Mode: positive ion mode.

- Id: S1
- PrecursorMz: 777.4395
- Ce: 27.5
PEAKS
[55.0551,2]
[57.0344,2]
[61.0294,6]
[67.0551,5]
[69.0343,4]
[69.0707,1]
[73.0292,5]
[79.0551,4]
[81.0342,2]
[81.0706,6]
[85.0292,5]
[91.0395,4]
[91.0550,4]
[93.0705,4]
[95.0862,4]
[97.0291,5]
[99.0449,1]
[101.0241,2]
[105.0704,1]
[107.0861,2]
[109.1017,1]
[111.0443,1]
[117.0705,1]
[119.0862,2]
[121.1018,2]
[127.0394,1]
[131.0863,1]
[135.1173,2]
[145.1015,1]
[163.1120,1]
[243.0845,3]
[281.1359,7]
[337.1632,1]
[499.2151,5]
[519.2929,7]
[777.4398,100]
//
Small ions: 163.1120 C11H15O+, 145.1015 C11H13+, 135.1173 C10H15+, 131.0863 C10H11+, 127.0394 C6H7O3+, 121.1018 C9H13+, 119.0862 C9H11+, 117.0705 C9H9+, 111.0443 C6H7O2+, 109.1017 C8H13+, 107.0861 C8H11+, 105.0704 C8H9+, 101.0241 C4H5O3+, 97.0291 C5H5O2+, 95.0862 C7H11+, 93.0705 C7H9+, 91.0550 C7H7+, 91.0395 C3H7O3+, 85.0292 C4H5O2+, 81.0706 C6H9+, 81.0342 C5H5O+. Often a marker: 91.0550 (benzyl or tropylium); isomers are possible.

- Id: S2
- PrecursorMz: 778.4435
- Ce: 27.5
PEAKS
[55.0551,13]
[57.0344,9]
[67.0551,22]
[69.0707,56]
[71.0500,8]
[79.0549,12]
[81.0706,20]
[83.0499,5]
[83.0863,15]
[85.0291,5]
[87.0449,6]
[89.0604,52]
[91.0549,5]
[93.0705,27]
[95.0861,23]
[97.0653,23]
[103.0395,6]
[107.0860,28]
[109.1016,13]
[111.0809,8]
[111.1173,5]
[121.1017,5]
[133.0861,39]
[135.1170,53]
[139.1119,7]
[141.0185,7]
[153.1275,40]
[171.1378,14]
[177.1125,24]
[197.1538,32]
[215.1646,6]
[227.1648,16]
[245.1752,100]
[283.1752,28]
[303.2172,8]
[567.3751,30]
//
Small ions: 153.1275 C10H17O+, 141.0185 C6H5O4+, 139.1119 C9H15O+, 135.1170 C10H15+, 133.0861 C6H13O3+, 121.1017 C9H13+, 111.1173 C8H15+, 111.0809 C7H11O+, 109.1016 C8H13+, 107.0860 C8H11+, 103.0395 C4H7O3+, 97.0653 C6H9O+, 95.0861 C7H11+, 93.0705 C7H9+, 91.0549 C7H7+, 89.0604 C4H9O2+, 87.0449 C4H7O2+, 85.0291 C4H5O2+, 83.0863 C6H11+, 83.0499 C5H7O+, 81.0706 C6H9+, 79.0549 C6H7+. Often a marker: 133.0861 (polyethylene glycol unit), 89.0604 (polyethylene glycol unit); isomers are possible.

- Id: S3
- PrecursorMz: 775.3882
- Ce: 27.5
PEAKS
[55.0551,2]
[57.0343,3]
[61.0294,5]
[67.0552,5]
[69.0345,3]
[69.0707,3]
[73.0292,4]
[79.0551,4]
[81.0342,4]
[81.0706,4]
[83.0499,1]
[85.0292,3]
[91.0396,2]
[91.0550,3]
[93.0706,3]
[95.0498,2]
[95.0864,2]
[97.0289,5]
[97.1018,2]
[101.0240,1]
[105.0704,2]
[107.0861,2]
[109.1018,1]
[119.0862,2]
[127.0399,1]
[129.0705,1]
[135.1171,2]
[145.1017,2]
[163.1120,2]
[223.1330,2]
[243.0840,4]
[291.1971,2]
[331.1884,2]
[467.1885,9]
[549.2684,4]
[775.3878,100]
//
Small ions: 163.1120 C11H15O+, 145.1017 C11H13+, 135.1171 C10H15+, 129.0705 C10H9+, 119.0862 C9H11+, 109.1018 C8H13+, 107.0861 C8H11+, 105.0704 C8H9+, 101.0240 C4H5O3+, 97.1018 C7H13+, 97.0289 C5H5O2+, 95.0498 C6H7O+, 93.0706 C7H9+, 91.0550 C7H7+, 91.0396 C3H7O3+, 85.0292 C4H5O2+, 83.0499 C5H7O+, 81.0706 C6H9+, 81.0342 C5H5O+, 73.0292 C3H5O2+. Often a marker: 91.0550 (benzyl or tropylium); isomers are possible.

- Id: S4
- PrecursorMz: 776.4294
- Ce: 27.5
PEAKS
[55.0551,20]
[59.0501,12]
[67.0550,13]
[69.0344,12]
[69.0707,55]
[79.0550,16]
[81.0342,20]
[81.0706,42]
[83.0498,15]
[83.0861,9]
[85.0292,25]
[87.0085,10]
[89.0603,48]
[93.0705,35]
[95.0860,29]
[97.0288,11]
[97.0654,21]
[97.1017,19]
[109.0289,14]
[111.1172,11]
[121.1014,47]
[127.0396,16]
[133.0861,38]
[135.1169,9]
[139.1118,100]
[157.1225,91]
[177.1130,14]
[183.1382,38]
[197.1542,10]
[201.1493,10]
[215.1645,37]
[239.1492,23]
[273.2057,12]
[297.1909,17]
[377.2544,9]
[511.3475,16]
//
Small ions: 157.1225 C9H17O2+, 139.1118 C9H15O+, 135.1169 C10H15+, 133.0861 C6H13O3+, 127.0396 C6H7O3+, 121.1014 C9H13+, 111.1172 C8H15+, 109.0289 C6H5O2+, 97.1017 C7H13+, 97.0654 C6H9O+, 97.0288 C5H5O2+, 95.0860 C7H11+, 93.0705 C7H9+, 89.0603 C4H9O2+, 87.0085 C3H3O3+, 85.0292 C4H5O2+, 83.0861 C6H11+, 83.0498 C5H7O+, 81.0706 C6H9+, 81.0342 C5H5O+, 79.0550 C6H7+, 67.0550 C5H7+. Often a marker: 133.0861 (polyethylene glycol unit), 89.0603 (polyethylene glycol unit); isomers are possible.

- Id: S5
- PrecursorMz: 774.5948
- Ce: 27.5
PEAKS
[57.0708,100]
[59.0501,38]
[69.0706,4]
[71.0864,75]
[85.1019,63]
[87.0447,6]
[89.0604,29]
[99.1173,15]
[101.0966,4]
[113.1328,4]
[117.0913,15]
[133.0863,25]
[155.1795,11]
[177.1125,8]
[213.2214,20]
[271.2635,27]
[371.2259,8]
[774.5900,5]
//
C39H84NO13+; most likely C39H80O13 as [M+NH4]+. No structure assigned. Confidence 0.76.
Structure candidates for C39H80O13 [M+NH4]+, most likely first: CCCCCCCCCCCCCCCOCCOCCOCCOCCOCCOCCOCCOCCOCCOCCOCCOCCO: 8%; CCCCCCCCCCCCCOCC(C)OCC(C)OCCOCCOCCOCCOCCOCCOCCOCCOCCOCCO (in silico): 3%; CCCCCCCCCCCCOCC(C)OCC(C)OCC(C)OCCOCCOCCOCCOCCOCCOCCOCCOCCO (in silico): 3%; not listed: 86%
Peak assignments: 57.0708 C4H9+; 59.0501 C3H7O+; 69.0706 C5H9+; 71.0864 C5H11+; 85.1019 C6H13+; 87.0447 C4H7O2+; 89.0604 C4H9O2+; 99.1173 C7H15+; 101.0966 C6H13O+; 113.1328 C8H17+; 117.0913 C6H13O2+; 133.0863 C6H13O3+; 155.1795 C11H23+; 177.1125 C8H17O4+; 213.2214 C14H29O+; 271.2635 C17H35O2+; 774.5900 C39H84NO13+ (precursor)

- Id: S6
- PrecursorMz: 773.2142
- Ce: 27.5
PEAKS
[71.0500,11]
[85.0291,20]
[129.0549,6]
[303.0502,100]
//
C33H41O21+; most likely C33H40O21 as [M+H]+. No structure assigned. Likely class: Flavonoids. Confidence 0.97.
Structure candidates for C33H40O21 [M+H]+, most likely first: CC1OC(OC2C(Oc3c(-c4ccc(O)c(O)c4)oc4cc(OC5OC(CO)C(O)C(O)C5O)cc(O)c4c3=O)OC(CO)C(O)C2O)C(O)C(O)C1O: 8%; CC1OC(OCC2OC(Oc3c(-c4ccc(O)cc4)oc4cc(O)c(OC5OC(CO)C(O)C(O)C5O)c(O)c4c3=O)C(O)C(O)C2O)C(O)C(O)C1O: 4%; CC1OC(OCC2OC(Oc3cc(O)c4c(=O)c(OC5OC(CO)C(O)C(O)C5O)c(-c5ccc(O)c(O)c5)oc4c3)C(O)C(O)C2O)C(O)C(O)C1O: 3%; not listed: 85%
Peak assignments: 71.0500 C4H7O+; 85.0291 C4H5O2+; 129.0549 C6H9O3+; 303.0502 C15H11O7+

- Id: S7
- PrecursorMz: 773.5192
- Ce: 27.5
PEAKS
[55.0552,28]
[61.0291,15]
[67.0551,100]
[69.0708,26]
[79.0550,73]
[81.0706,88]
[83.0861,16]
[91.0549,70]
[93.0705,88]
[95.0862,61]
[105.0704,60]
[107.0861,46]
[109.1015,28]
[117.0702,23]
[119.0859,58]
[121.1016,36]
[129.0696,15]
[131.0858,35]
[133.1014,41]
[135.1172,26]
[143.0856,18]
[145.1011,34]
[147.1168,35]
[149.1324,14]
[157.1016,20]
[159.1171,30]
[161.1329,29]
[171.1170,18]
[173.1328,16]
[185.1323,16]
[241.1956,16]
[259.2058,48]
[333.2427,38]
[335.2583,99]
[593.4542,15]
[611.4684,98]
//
Precursor loses C6H10O5 to 611.4684. Small ions: 173.1328 C13H17+, 171.1170 C13H15+, 161.1329 C12H17+, 159.1171 C12H15+, 157.1016 C12H13+, 149.1324 C11H17+, 147.1168 C11H15+, 145.1011 C11H13+, 143.0856 C11H11+, 135.1172 C10H15+, 133.1014 C10H13+, 131.0858 C10H11+, 129.0696 C10H9+, 121.1016 C9H13+, 119.0859 C9H11+, 117.0702 C9H9+, 109.1015 C8H13+, 107.0861 C8H11+, 105.0704 C8H9+, 95.0862 C7H11+, 93.0705 C7H9+, 91.0549 C7H7+, 83.0861 C6H11+, 81.0706 C6H9+, 79.0550 C6H7+, 61.0291 C2H5O2+. Often a marker: 91.0549 (benzyl or tropylium); isomers are possible.

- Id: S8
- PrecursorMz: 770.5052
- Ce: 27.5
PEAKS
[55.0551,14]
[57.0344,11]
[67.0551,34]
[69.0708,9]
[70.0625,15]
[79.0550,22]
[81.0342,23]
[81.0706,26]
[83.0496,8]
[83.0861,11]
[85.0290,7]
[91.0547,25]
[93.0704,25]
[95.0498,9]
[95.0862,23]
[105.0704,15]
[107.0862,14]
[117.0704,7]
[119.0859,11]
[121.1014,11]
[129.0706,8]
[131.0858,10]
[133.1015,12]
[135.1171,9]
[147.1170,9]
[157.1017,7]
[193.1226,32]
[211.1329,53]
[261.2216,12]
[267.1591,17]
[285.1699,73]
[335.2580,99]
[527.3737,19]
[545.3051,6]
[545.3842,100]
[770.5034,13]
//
Small ions: 157.1017 C12H13+, 147.1170 C11H15+, 135.1171 C10H15+, 133.1015 C10H13+, 131.0858 C10H11+, 129.0706 C10H9+, 121.1014 C9H13+, 119.0859 C9H11+, 117.0704 C9H9+, 107.0862 C8H11+, 105.0704 C8H9+, 95.0862 C7H11+, 95.0498 C6H7O+, 93.0704 C7H9+, 91.0547 C7H7+, 85.0290 C4H5O2+, 83.0861 C6H11+, 83.0496 C5H7O+, 81.0706 C6H9+, 81.0342 C5H5O+, 79.0550 C6H7+. Often a marker: 91.0547 (benzyl or tropylium); isomers are possible.
